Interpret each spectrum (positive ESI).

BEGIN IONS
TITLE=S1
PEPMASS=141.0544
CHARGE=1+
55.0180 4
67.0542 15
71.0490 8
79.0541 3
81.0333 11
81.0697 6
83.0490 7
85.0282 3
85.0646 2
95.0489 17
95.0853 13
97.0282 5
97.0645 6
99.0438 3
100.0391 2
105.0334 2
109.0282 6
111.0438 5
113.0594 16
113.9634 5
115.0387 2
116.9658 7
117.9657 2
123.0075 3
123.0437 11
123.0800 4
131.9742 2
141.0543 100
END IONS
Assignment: Peaks explained: 123.0437 C7H7O2+, 113.0594 C6H9O2+, 95.0489 C6H7O+, 81.0333 C5H5O+, 71.0490 C4H7O+, 67.0542 C5H7+. Likely formula C7H8O3 ([M+H]+, ion C7H9O3+). Estimated probability 0.75. RT = 2.0 min

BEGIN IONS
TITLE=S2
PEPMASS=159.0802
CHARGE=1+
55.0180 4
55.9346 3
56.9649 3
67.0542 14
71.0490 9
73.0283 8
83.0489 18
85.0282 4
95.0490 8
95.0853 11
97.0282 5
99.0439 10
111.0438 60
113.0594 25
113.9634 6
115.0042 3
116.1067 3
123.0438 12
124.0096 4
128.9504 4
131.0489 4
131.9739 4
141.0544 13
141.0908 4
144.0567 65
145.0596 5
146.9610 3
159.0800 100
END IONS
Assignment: Assigned ions: 83.0489 C5H7O+, 67.0542 C5H7+. Likely formula C11H10O ([M+H]+, ion C11H11O+). RT = 2.0 min

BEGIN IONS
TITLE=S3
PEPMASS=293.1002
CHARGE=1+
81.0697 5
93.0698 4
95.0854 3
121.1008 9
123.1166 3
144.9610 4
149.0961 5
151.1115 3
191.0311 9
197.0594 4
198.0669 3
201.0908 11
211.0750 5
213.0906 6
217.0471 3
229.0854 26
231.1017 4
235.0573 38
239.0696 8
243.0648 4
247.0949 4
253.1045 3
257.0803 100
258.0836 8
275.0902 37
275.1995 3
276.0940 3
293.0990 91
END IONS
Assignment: Neutral losses: H2O to 275.0902, 2 H2O to 257.0803, CH2O2 + H2O to 229.0854. Low-mass fragments fit 81.0697 C6H9+. RT = 2.0 min

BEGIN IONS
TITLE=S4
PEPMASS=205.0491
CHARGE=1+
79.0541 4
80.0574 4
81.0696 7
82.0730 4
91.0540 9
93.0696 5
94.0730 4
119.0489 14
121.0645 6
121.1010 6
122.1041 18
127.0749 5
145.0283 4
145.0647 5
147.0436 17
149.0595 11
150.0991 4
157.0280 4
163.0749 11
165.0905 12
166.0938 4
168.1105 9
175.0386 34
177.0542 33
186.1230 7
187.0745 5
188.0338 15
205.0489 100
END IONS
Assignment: Fragment formulas: 177.0542 C10H9O3+, 175.0386 C10H7O3+, 147.0436 C9H7O2+, 119.0489 C8H7O+. Tentative composition C11H9O4+. Estimated probability 0.81. RT = 2.0 min

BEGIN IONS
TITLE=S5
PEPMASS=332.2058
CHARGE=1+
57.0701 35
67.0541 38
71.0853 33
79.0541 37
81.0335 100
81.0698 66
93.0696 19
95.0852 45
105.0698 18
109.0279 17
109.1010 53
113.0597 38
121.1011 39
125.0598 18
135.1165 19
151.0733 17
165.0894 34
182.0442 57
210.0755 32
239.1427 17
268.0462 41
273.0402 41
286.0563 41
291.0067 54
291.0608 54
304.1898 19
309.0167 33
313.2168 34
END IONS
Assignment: Tentative composition C16H30NO6+. This scan alone may not settle the call. Estimated probability 0.79. RT = 2.0 min

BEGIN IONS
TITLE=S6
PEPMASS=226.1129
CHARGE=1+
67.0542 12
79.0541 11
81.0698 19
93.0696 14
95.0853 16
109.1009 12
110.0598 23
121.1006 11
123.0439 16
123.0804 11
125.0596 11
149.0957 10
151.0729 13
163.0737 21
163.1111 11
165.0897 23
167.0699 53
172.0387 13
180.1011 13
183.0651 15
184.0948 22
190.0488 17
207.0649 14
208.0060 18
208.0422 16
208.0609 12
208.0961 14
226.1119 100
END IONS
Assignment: Low-mass fragments fit 163.1111 C11H15O+, 149.0957 C10H13O+. RT = 2.1 min

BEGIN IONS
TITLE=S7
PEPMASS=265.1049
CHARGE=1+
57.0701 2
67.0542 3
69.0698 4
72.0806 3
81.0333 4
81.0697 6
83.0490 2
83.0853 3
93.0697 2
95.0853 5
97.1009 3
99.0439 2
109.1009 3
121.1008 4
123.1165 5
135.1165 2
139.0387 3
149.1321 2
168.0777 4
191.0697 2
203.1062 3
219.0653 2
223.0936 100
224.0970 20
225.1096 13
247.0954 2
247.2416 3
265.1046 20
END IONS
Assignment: Neutral losses: C2H2O to 223.0936. Low-mass fragments fit 95.0853 C7H11+, 81.0697 C6H9+. RT = 2.1 min

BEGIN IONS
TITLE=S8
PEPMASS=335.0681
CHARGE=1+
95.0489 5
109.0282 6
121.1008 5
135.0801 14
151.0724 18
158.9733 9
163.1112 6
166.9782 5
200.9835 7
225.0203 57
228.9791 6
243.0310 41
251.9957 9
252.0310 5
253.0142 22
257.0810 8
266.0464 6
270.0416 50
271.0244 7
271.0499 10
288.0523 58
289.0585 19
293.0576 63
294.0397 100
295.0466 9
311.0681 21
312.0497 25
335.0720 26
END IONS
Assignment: Neutral losses: C2H2O to 293.0576. Low-mass fragments fit 135.0801 C9H11O+, 109.0282 C6H5O2+, 95.0489 C6H7O+. RT = 2.1 min

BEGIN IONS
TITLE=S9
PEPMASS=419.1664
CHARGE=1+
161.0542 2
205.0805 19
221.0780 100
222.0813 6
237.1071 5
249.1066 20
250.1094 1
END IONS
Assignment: Tentative composition C20H28NaO8+. Estimated probability 0.84. RT = 2.1 min

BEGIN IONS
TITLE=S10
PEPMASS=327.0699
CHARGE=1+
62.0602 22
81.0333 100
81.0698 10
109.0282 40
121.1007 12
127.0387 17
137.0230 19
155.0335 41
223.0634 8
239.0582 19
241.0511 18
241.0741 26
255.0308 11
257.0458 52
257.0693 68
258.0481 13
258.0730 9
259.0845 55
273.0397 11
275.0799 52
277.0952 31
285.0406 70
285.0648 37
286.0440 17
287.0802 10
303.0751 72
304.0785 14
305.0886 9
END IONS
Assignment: Tentative composition C14H15O9+. This ion alone may not settle the call. Some main peaks are unassigned, so the spectrum may be mixed. RT = 2.1 min

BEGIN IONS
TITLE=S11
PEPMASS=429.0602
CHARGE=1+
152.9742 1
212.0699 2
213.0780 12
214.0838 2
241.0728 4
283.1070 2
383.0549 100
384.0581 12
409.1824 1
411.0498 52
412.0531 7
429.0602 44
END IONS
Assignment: Neutral losses: H2O to 411.0498, CH2O2 to 383.0549. RT = 2.1 min

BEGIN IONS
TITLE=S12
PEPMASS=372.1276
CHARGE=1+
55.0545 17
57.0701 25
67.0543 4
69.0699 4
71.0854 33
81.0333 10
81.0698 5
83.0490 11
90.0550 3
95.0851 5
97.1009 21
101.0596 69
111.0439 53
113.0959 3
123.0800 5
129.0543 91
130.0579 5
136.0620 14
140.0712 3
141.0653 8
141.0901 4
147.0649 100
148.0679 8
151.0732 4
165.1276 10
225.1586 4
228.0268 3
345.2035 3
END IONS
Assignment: Low-mass fragments fit 147.0649 C6H11O4+, 129.0543 C6H9O3+, 111.0439 C6H7O2+, 101.0596 C5H9O2+, 71.0854 C5H11+. RT = 2.1 min

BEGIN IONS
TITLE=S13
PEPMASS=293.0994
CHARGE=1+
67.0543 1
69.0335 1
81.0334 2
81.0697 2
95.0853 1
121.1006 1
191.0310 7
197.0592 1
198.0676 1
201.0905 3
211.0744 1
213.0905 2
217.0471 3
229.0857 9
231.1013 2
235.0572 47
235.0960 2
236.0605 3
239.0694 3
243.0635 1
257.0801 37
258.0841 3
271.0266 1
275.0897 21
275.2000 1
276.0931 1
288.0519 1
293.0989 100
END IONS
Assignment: Tentative composition C13H18NaO6+. This ion alone may not settle the call. RT = 2.2 min

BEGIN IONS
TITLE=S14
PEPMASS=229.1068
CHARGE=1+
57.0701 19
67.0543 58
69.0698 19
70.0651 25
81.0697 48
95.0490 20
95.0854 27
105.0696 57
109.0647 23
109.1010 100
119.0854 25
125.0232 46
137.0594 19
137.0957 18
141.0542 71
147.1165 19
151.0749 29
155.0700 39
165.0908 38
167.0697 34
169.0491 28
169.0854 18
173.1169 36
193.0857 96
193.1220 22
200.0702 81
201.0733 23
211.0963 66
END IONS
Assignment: Neutral losses: H2O to 211.0963, 2 H2O to 193.0857, CH2O2 + H2O to 165.0908, C6H10O5 to 67.0543. Low-mass fragments fit 141.0542 C7H9O3+, 109.1010 C8H13+, 105.0696 C8H9+, 81.0697 C6H9+, 67.0543 C5H7+. RT = 2.2 min

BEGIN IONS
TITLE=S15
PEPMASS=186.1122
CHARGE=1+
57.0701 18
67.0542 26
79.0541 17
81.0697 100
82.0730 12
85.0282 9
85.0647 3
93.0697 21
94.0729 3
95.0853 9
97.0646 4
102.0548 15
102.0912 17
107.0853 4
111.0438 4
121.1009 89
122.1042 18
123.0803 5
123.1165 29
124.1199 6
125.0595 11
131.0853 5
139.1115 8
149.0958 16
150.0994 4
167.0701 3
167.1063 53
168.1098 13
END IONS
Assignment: The ion is C9H16NO3+. This scan alone may not settle the call. RT = 2.2 min

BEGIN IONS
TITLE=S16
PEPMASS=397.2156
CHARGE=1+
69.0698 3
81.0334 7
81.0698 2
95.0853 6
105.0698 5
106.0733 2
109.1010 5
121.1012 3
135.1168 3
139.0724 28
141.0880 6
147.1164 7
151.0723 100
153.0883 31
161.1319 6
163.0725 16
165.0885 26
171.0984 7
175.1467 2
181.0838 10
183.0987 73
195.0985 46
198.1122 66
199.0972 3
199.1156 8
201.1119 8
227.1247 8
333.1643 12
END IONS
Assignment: Low-mass fragments fit 161.1319 C12H17+, 147.1164 C11H15+, 109.1010 C8H13+, 95.0853 C7H11+, 81.0334 C5H5O+. RT = 2.2 min

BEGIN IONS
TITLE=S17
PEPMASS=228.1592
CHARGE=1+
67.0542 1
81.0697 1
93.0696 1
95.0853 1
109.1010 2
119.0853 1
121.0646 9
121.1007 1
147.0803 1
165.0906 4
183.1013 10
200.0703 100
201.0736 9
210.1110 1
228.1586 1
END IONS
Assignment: Assigned ions: 183.1013 C10H15O3+, 165.0906 C10H13O2+, 121.0646 C8H9O+. Likely formula C12H18O3 ([M+NH4]+, ion C12H22NO3+). Some main peaks are unassigned, so the spectrum may be mixed. RT = 2.3 min

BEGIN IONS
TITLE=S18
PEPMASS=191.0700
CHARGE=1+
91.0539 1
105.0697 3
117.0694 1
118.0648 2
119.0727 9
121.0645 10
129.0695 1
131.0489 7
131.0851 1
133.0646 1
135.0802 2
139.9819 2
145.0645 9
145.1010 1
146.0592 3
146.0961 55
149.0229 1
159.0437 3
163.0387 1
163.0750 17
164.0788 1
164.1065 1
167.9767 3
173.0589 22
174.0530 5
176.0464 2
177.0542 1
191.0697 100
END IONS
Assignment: Main product ions: 173.0589 C11H9O2+, 163.0750 C10H11O2+, 121.0645 C8H9O+. The ion is C11H11O3+. Estimated probability 0.98. RT = 2.4 min

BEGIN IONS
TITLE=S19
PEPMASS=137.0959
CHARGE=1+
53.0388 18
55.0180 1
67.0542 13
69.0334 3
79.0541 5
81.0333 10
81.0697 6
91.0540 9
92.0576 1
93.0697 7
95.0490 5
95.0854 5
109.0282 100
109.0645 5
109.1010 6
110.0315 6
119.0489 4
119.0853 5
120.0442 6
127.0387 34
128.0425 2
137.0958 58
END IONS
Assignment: Fragment formulas: 81.0333 C5H5O+, 67.0542 C5H7+, 53.0388 C4H5+. The ion is C9H13O+. RT = 2.4 min

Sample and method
Sample origin: Alternaria
Mass spectrometer: Q Exactive
Preparation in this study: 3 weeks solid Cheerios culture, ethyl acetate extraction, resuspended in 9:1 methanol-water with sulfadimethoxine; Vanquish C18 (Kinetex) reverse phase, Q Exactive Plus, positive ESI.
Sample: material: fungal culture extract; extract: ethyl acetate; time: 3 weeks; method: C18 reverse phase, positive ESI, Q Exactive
Dataset: Chemical and Genetic Fungal Diversity
MassIVE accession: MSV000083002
